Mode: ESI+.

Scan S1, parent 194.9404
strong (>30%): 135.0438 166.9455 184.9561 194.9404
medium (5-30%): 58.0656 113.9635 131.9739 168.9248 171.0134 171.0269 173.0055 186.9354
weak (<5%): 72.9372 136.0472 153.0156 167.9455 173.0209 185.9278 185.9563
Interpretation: Mass differences fit CO to 166.9455. Observed at 0.4 min.

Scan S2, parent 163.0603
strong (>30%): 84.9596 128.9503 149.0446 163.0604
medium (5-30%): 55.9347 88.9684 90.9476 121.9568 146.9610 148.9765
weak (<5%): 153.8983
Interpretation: Likely siloxane background ion. Observed at 0.4 min.

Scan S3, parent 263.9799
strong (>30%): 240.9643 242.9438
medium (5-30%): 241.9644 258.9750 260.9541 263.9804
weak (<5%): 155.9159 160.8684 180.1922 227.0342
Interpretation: Likely inorganic or metal-containing ion. Observed at 0.4 min.

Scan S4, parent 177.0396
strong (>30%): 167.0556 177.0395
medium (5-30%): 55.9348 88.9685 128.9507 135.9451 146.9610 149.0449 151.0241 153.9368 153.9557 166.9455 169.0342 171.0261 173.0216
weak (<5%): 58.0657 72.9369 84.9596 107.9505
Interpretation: Mass differences fit CO to 149.0449. Observed at 0.4 min.

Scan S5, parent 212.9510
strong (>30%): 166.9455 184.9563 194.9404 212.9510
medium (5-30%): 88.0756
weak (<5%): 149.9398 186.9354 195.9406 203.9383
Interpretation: Likely inorganic or metal-containing ion. Observed at 0.4 min.

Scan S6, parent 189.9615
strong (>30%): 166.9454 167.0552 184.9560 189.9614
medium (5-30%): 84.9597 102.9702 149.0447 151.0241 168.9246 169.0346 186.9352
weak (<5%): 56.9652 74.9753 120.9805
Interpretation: Likely inorganic or metal-containing ion. Observed at 0.4 min.

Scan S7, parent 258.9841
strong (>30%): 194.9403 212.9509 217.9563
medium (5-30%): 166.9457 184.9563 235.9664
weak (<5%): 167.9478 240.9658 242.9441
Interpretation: Likely inorganic or metal-containing ion. Observed at 0.4 min.

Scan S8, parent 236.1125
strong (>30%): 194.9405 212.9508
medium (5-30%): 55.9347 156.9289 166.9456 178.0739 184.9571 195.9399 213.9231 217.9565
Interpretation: Ion formula probably C9H18NO6+. This ion alone may not settle the call. Some main peaks are unassigned, so the spectrum may be mixed. Observed at 0.5 min.

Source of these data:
Study organism: Mus musculus
Acquired on: Q Exactive
Study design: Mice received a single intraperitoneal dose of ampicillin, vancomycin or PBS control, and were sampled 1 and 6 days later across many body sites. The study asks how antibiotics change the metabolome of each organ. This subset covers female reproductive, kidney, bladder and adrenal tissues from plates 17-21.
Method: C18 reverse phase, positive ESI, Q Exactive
Data set: ABX 3D Mouse Plates 17-21
